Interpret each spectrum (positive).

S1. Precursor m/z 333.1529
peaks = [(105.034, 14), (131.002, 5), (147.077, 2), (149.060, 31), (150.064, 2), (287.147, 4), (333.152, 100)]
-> Losses from the precursor: CH2O2 to 287.147. By mass alone: 147.077 C5H11N2O3+. Observed at 2.7 min.

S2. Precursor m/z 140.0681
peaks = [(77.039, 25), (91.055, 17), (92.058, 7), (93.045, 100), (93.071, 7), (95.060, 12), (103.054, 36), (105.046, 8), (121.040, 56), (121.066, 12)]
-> By mass alone: 95.060 C5H7N2+, 93.071 C7H9+, 93.045 C5H5N2+. Observed at 0.2 min.

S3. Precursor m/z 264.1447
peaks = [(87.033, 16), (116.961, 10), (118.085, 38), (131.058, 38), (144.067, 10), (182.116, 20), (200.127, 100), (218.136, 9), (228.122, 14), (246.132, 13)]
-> Best ion formula, uncertain: C11H22NO6+. This spectrum alone may not be enough to confirm it. Observed at 0.4 min.

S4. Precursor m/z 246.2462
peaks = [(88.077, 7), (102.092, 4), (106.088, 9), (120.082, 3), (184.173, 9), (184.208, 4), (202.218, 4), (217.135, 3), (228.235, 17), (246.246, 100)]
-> No confident match or formula. Observed at 4.5 min.

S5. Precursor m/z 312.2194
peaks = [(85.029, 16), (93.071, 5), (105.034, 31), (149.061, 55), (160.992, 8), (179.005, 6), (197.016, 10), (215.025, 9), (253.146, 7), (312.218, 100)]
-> Losses from the precursor: C3H9N to 253.146. By mass alone: 93.071 C7H9+, 85.029 C4H5O2+. Observed at 4.5 min.

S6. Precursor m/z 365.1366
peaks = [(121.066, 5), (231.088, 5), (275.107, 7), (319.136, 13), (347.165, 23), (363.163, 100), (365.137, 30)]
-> Composition C20H22NaO5+; not identified further. This ion alone may not settle the call. Much of the strong signal is not assigned to this ion. Observed at 2.5 min.

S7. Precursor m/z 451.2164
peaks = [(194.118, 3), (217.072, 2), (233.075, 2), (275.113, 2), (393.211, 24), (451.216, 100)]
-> Best ion formula, uncertain: C25H31N4O2S+. Observed at 3.0 min.
Chance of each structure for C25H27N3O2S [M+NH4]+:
Brexpiprazole, O=c1ccc2ccc(OCCCCN3CCN(c4cccc5sccc45)CC3)cc2[nH]1, p=11%
none of these, p=89%
Assigned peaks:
m/z 194.118 C11H16NO2+
m/z 217.072 C10H9N4O2+
m/z 233.075 C12H13N2OS+
m/z 393.211 C23H29N4S+ loss of C2H2O2
m/z 451.216 C25H31N4O2S+ (precursor)

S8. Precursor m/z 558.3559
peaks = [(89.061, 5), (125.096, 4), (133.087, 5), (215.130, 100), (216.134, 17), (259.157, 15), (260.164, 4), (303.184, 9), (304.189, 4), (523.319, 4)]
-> By mass alone: 133.087 C6H13O3+, 89.061 C4H9O2+. Observed at 4.3 min.

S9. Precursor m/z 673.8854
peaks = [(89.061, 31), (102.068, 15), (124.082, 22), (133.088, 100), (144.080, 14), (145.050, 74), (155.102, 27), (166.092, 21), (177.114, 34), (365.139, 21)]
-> By mass alone: 144.080 C10H10N+. Observed at 4.3 min.

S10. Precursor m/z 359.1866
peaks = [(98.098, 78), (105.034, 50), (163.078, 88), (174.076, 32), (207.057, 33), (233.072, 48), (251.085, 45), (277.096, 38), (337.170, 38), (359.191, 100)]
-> By mass alone: 98.098 C6H12N+. Observed at 3.5 min.

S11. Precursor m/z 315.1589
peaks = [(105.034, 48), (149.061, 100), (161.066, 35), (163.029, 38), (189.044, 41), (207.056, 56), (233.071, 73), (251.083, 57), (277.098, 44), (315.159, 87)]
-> Best ion formula, uncertain: C19H23O4+. This spectrum alone may not be enough to confirm it. Much of the strong signal is not assigned to this ion. Observed at 3.4 min.

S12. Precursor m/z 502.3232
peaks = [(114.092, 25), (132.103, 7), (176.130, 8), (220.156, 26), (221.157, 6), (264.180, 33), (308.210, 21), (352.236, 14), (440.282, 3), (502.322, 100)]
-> Best ion formula, uncertain: C22H48NO11+. Observed at 2.7 min.
Chance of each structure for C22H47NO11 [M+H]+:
OCCOCCOCCOCCNCCOCCOCCOCCOCCOCCOCCO, p=9%
OCCOCCOCCOCCOCCNCCOCCOCCOCCOCCOCCO, p=7%
OCCOCCOCCOCCOCCN(CCO)CCOCCOCCOCCOCCO (in silico), p=3%
OCCOCCOCCOCCN(CCOCCOCCO)CCOCCOCCOCCO (in silico), p=3%
none of these, p=78%
Assigned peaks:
m/z 114.092 C6H12NO+
m/z 132.103 C6H14NO2+
m/z 176.130 C8H18NO3+
m/z 220.156 C10H22NO4+
m/z 264.180 C12H26NO5+
m/z 308.210 C14H30NO6+ loss of C8H18O5
m/z 352.236 C16H34NO7+ loss of C6H14O4
m/z 502.322 C22H48NO11+ (precursor)

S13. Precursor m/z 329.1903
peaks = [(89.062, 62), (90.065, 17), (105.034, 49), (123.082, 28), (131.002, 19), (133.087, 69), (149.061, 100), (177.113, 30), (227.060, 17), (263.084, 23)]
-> By mass alone: 133.087 C6H13O3+, 123.082 C8H11O+. Commonly read as 133.087 (polyethylene glycol unit), though other structures fit. Observed at 3.5 min.

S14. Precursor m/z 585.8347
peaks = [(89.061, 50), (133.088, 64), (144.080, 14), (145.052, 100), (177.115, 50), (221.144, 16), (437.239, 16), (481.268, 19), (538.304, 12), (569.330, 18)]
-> Unknown. Observed at 4.2 min.

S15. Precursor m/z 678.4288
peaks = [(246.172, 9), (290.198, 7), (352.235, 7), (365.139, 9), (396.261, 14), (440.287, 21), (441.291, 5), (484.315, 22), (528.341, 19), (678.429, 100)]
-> Not annotated. Observed at 3.0 min.

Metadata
Source: Homo sapiens
Mass spectrometer: maXis
Preparation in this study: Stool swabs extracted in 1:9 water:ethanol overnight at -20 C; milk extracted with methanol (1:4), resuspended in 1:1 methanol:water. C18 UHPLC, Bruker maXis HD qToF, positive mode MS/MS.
Sample metadata: clinical group: preterm infant; material: infant stool; method: C18 RP-UHPLC, positive mode, Bruker maXis
Project: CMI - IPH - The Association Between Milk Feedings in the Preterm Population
